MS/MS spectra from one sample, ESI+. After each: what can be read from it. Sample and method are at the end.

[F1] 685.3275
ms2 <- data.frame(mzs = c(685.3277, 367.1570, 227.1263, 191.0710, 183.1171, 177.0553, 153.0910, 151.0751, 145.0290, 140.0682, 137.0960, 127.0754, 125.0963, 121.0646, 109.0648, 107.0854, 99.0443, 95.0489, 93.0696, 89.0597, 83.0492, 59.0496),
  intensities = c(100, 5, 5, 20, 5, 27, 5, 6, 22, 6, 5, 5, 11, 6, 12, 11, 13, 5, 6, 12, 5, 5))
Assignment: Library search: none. Formula: undetermined. Low-mass fragments fit 127.0754 C7H11O2+, 125.0963 C8H13O+, 109.0648 C7H9O+, 107.0854 C8H11+, 99.0443 C5H7O2+, 93.0696 C7H9+, 89.0597 C4H9O2+, 83.0492 C5H7O+, 59.0496 C3H7O+. It comes off at 3.1 min.

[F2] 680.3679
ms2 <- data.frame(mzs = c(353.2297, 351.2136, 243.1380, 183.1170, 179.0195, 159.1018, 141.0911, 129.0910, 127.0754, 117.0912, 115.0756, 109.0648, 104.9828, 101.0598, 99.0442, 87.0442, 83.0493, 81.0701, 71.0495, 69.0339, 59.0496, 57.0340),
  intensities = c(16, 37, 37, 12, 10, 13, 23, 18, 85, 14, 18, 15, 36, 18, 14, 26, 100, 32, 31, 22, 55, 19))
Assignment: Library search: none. Candidate ion formulas, none certain: C32H58NO12S+ 0.20. Low-mass fragments fit 159.1018 C8H15O3+, 141.0911 C8H13O2+, 129.0910 C7H13O2+, 127.0754 C7H11O2+, 117.0912 C6H13O2+, 115.0756 C6H11O2+, 109.0648 C7H9O+, 101.0598 C5H9O2+, 99.0442 C5H7O2+, 87.0442 C4H7O2+, 83.0493 C5H7O+, 81.0701 C6H9+, 71.0495 C4H7O+, 69.0339 C4H5O+, 59.0496 C3H7O+, 57.0340 C3H5O+. It comes off at 3.1 min.

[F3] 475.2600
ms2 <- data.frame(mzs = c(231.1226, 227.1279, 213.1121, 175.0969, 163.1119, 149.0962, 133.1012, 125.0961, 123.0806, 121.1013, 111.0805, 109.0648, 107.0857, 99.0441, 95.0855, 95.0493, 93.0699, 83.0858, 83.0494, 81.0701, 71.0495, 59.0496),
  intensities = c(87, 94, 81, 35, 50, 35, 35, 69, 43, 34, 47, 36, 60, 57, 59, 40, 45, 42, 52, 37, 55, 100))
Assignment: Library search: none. Formula: undetermined. Low-mass fragments fit 163.1119 C11H15O+, 149.0962 C10H13O+, 133.1012 C10H13+, 125.0961 C8H13O+, 123.0806 C8H11O+, 121.1013 C9H13+, 111.0805 C7H11O+, 109.0648 C7H9O+, 107.0857 C8H11+, 99.0441 C5H7O2+, 95.0855 C7H11+, 95.0493 C6H7O+, 93.0699 C7H9+, 83.0858 C6H11+, 83.0494 C5H7O+, 81.0701 C6H9+, 71.0495 C4H7O+, 59.0496 C3H7O+. It comes off at 3.1 min.

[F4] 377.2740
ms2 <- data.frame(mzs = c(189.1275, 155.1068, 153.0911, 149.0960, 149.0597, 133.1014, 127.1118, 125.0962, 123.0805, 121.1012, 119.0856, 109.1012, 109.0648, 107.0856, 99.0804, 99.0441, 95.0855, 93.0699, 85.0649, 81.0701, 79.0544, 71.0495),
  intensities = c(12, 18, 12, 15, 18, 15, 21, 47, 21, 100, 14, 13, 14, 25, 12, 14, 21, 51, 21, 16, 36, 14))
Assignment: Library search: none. Formula: undetermined. Low-mass fragments fit 155.1068 C9H15O2+, 149.0960 C10H13O+, 133.1014 C10H13+, 127.1118 C8H15O+, 125.0962 C8H13O+, 123.0805 C8H11O+, 121.1012 C9H13+, 119.0856 C9H11+, 109.1012 C8H13+, 109.0648 C7H9O+, 107.0856 C8H11+, 99.0804 C6H11O+, 99.0441 C5H7O2+, 95.0855 C7H11+, 93.0699 C7H9+, 85.0649 C5H9O+, 81.0701 C6H9+, 79.0544 C6H7+, 71.0495 C4H7O+. It comes off at 3.3 min.

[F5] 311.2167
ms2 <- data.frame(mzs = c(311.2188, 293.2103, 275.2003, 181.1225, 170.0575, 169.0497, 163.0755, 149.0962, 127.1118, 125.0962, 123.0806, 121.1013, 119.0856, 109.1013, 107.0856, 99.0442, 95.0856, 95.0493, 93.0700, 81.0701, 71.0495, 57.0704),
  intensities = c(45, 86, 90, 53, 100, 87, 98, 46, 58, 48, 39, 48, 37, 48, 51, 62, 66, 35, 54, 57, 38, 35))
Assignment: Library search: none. Formula: undetermined. Low-mass fragments fit 149.0962 C10H13O+, 127.1118 C8H15O+, 125.0962 C8H13O+, 123.0806 C8H11O+, 121.1013 C9H13+, 119.0856 C9H11+, 109.1013 C8H13+, 107.0856 C8H11+, 99.0442 C5H7O2+, 95.0856 C7H11+, 95.0493 C6H7O+, 93.0700 C7H9+, 81.0701 C6H9+, 71.0495 C4H7O+, 57.0704 C4H9+. It comes off at 3.4 min.

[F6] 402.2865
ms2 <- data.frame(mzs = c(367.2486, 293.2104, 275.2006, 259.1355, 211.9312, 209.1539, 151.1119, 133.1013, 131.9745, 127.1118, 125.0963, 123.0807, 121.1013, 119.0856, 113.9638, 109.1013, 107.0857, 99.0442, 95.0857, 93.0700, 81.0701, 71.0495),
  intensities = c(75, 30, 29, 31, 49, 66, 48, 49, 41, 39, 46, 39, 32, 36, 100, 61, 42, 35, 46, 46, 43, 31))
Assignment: Likely formula C21H36O6 ([M+NH4]+, ion C21H40NO6+). It comes off at 3.7 min.
Peak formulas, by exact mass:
- 367.2486 = C21H35O5+ (H2O + NH3 lost)
- 293.2104 = C18H29O3+
- 275.2006 = C18H27O2+
- 209.1539 = C13H21O2+
- 151.1119 = C10H15O+
- 133.1013 = C10H13+
- 127.1118 = C8H15O+
- 125.0963 = C8H13O+
- 123.0807 = C8H11O+
- 121.1013 = C9H13+
- 119.0856 = C9H11+
- 109.1013 = C8H13+
- 107.0857 = C8H11+
- 99.0442 = C5H7O2+
- 95.0857 = C7H11+
- 93.0700 = C7H9+
- 81.0701 = C6H9+
- 71.0495 = C4H7O+
Chance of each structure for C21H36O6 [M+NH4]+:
- CCC1OC(=O)C(C)C(=O)C(C)C(O)C(C)CC(C)C(=O)C(C)C(O)C1C 14%
- CCCC1OC(=O)C(C)C(O)C(C)C(=O)C(C)CCC(=O)C(C)C(O)C1C 9%
- none of these 77%

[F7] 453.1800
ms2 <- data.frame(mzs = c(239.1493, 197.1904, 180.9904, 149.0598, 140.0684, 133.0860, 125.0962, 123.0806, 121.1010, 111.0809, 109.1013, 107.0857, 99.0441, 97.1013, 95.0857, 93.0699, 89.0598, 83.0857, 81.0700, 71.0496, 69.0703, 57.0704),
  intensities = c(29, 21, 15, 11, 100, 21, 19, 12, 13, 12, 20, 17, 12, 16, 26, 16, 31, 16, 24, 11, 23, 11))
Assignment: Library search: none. Formula: undetermined. Low-mass fragments fit 133.0860 C6H13O3+, 125.0962 C8H13O+, 123.0806 C8H11O+, 121.1010 C9H13+, 111.0809 C7H11O+, 109.1013 C8H13+, 107.0857 C8H11+, 99.0441 C5H7O2+, 97.1013 C7H13+, 95.0857 C7H11+, 93.0699 C7H9+, 89.0598 C4H9O2+, 83.0857 C6H11+, 81.0700 C6H9+, 71.0496 C4H7O+, 69.0703 C5H9+, 57.0704 C4H9+. It comes off at 3.8 min.

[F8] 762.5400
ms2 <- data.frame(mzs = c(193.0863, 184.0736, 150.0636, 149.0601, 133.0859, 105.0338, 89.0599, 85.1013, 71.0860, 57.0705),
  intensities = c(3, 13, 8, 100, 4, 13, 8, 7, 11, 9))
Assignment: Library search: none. Formula: undetermined. Low-mass fragments fit 89.0599 C4H9O2+, 85.1013 C6H13+, 71.0860 C5H11+, 57.0705 C4H9+. It comes off at 5.2 min.

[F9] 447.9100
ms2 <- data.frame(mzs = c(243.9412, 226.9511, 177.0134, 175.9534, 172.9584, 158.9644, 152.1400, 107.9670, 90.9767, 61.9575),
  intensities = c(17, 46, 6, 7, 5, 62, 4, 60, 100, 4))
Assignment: Reads as inorganic or metal-containing ion. It comes off at 6.6 min.

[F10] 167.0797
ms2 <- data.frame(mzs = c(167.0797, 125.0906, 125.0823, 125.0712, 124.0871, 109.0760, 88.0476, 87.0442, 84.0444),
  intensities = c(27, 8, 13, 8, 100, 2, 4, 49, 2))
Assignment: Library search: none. Formula: undetermined. Low-mass fragments fit 125.0823 C5H9N4+, 125.0712 C6H9N2O+, 87.0442 C4H7O2+. It comes off at 6.8 min.

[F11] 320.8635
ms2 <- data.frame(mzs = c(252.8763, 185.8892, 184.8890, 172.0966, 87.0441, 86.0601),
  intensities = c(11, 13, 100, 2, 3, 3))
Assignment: Reads as inorganic or metal-containing ion. It comes off at 7.7 min.

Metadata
Source: Homo sapiens
MS platform: Q Exactive
Sample metadata: material: colostrum; extract: ethanol-water (9:1); time: day 8; method: C18 reverse phase, positive ESI, Q Exactive
MassIVE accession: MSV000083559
